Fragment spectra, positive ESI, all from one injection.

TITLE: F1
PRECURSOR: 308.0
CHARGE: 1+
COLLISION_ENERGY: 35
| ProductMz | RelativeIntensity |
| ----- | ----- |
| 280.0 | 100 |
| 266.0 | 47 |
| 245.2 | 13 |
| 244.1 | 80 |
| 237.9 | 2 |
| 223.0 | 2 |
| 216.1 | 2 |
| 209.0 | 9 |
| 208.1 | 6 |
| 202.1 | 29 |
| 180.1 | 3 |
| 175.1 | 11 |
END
Reads as inorganic or metal-containing ion. This scan alone may not settle the call. Elutes at 74 s.

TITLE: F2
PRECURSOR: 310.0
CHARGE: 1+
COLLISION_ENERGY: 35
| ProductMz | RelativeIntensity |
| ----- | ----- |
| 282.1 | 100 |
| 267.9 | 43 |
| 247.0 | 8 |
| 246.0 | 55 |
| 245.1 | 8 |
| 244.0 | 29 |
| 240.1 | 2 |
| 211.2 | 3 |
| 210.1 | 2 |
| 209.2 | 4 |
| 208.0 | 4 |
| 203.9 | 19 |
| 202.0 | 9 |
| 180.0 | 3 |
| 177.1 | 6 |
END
Reads as inorganic or metal-containing ion. This scan alone may not settle the call. Elutes at 59 s.

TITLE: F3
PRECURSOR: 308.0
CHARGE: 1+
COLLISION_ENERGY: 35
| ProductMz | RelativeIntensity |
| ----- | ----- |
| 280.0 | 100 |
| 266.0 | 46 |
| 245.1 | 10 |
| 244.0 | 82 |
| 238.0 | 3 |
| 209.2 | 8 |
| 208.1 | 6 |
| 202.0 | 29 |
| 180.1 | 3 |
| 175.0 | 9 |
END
Reads as inorganic or metal-containing ion. This scan alone may not settle the call. Elutes at 67 s.

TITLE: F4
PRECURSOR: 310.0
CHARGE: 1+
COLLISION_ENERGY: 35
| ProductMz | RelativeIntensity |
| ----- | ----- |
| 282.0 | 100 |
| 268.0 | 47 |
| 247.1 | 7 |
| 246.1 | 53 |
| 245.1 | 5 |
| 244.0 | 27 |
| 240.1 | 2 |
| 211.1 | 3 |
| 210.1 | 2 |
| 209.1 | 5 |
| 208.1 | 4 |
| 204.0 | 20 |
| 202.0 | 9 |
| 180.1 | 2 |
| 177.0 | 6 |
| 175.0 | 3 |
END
Reads as inorganic or metal-containing ion. This scan alone may not settle the call. Elutes at 75 s.

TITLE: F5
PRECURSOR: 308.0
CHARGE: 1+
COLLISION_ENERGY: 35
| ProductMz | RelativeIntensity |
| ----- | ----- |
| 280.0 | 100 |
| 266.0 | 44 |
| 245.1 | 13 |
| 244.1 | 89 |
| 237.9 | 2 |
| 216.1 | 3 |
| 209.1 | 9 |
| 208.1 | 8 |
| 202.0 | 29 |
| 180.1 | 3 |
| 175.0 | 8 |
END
Reads as inorganic or metal-containing ion. This scan alone may not settle the call. Elutes at 60 s.

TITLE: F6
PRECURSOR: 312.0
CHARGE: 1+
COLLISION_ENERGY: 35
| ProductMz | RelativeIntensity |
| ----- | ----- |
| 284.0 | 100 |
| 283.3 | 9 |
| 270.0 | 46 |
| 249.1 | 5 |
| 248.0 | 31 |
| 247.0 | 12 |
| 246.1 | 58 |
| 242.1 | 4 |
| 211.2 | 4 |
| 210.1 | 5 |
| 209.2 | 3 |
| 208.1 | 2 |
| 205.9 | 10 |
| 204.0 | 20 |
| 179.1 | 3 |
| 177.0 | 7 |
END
Reads as inorganic or metal-containing ion. This scan alone may not settle the call. Elutes at 71 s.

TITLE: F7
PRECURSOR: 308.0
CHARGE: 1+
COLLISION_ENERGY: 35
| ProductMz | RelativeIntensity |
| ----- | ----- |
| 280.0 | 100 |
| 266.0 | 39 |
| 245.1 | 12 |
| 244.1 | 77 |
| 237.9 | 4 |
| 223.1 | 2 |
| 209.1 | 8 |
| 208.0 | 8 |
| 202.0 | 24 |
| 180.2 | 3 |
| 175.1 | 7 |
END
Reads as inorganic or metal-containing ion. This scan alone may not settle the call. Elutes at 70 s.

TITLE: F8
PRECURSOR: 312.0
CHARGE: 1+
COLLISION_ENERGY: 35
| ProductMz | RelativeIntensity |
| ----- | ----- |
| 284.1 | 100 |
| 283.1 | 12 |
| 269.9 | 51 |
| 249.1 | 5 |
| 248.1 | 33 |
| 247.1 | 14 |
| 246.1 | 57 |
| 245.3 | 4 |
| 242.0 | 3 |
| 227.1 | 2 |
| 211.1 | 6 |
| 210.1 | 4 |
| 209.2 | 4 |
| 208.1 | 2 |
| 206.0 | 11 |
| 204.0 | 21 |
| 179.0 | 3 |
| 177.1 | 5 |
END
Reads as inorganic or metal-containing ion. This scan alone may not settle the call. Elutes at 72 s.

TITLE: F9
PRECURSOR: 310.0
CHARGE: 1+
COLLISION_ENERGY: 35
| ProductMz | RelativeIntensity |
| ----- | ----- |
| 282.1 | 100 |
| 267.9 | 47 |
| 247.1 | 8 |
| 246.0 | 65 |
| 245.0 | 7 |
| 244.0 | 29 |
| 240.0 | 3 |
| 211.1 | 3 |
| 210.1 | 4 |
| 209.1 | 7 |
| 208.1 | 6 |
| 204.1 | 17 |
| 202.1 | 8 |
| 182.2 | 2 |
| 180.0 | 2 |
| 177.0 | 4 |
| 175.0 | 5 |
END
Reads as inorganic or metal-containing ion. This scan alone may not settle the call. Elutes at 60 s.

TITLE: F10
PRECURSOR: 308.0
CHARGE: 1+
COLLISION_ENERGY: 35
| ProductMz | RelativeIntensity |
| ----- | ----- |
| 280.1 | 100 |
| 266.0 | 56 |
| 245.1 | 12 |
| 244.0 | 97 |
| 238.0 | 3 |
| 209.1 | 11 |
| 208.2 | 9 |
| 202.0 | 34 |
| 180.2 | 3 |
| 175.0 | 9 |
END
Reads as inorganic or metal-containing ion. This scan alone may not settle the call. Elutes at 68 s.

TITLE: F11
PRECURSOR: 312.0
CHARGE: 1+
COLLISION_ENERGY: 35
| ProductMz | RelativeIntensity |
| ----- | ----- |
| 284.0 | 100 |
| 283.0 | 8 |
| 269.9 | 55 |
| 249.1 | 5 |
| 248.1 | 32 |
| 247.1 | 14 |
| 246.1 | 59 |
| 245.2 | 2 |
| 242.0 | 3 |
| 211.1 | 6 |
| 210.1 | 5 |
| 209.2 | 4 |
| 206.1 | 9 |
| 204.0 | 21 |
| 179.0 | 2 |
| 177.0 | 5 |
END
Reads as inorganic or metal-containing ion. This scan alone may not settle the call. Elutes at 69 s.

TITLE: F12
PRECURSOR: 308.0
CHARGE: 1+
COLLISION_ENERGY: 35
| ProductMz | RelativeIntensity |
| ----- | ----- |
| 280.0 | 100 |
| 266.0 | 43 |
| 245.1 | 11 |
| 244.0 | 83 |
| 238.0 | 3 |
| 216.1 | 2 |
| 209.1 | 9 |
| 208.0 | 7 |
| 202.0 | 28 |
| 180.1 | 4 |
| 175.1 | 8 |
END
Reads as inorganic or metal-containing ion. This scan alone may not settle the call. Elutes at 64 s.

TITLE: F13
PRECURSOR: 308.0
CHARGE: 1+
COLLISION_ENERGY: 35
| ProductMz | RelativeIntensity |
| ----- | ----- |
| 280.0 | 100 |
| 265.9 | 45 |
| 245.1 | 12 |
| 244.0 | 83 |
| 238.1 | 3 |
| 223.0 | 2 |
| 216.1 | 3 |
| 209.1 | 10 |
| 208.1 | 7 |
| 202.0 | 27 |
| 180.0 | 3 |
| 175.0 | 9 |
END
Reads as inorganic or metal-containing ion. This scan alone may not settle the call. Elutes at 71 s.

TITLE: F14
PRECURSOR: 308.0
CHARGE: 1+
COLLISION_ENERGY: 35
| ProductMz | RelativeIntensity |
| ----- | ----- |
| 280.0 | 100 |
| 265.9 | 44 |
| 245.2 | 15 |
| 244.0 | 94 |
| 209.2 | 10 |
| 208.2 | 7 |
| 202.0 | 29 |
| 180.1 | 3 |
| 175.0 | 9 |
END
Reads as inorganic or metal-containing ion. This scan alone may not settle the call. Elutes at 73 s.

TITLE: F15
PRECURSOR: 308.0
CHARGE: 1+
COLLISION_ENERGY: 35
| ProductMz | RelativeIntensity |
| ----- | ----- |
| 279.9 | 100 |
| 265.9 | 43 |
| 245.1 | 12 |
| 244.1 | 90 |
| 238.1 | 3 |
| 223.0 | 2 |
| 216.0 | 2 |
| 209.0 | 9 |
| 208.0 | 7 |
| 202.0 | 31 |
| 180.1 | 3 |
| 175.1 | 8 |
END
Reads as inorganic or metal-containing ion. This scan alone may not settle the call. Elutes at 63 s.

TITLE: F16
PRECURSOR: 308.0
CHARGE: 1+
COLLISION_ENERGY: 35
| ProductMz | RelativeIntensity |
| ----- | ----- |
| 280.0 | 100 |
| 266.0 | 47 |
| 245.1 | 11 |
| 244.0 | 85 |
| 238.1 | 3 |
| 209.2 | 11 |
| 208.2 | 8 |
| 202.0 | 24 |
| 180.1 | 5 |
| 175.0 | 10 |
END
Reads as inorganic or metal-containing ion. This scan alone may not settle the call. Elutes at 61 s.

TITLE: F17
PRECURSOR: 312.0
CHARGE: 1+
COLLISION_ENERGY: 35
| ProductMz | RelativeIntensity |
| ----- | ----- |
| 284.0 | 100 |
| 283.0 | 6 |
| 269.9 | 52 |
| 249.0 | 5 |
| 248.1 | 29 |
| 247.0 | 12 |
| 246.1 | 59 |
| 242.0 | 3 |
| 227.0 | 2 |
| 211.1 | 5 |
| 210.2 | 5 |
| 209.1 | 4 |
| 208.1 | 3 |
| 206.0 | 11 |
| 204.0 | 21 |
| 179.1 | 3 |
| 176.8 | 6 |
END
Reads as inorganic or metal-containing ion. This scan alone may not settle the call. Elutes at 74 s.

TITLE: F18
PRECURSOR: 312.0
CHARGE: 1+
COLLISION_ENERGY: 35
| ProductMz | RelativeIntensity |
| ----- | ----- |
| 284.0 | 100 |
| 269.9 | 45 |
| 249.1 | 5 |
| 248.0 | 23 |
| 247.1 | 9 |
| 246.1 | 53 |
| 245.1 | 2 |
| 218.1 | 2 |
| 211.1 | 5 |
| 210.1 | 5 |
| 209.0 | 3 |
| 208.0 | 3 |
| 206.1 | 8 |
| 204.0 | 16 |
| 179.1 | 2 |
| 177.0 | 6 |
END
Reads as inorganic or metal-containing ion. This scan alone may not settle the call. Elutes at 75 s.

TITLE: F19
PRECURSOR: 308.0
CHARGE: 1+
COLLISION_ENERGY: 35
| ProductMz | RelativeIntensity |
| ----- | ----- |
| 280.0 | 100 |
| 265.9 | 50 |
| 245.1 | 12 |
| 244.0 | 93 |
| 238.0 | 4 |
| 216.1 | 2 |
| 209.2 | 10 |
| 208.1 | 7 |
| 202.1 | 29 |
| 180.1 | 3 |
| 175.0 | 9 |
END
Reads as inorganic or metal-containing ion. This scan alone may not settle the call. Elutes at 66 s.

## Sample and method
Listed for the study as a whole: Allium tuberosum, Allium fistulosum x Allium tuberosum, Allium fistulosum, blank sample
Acquired on: LTQ-FT (Thermo Fisher Scientific)
Run details: organism: Allium fistulosum; tissue: leaf; cultivar: Nissatonegi
Data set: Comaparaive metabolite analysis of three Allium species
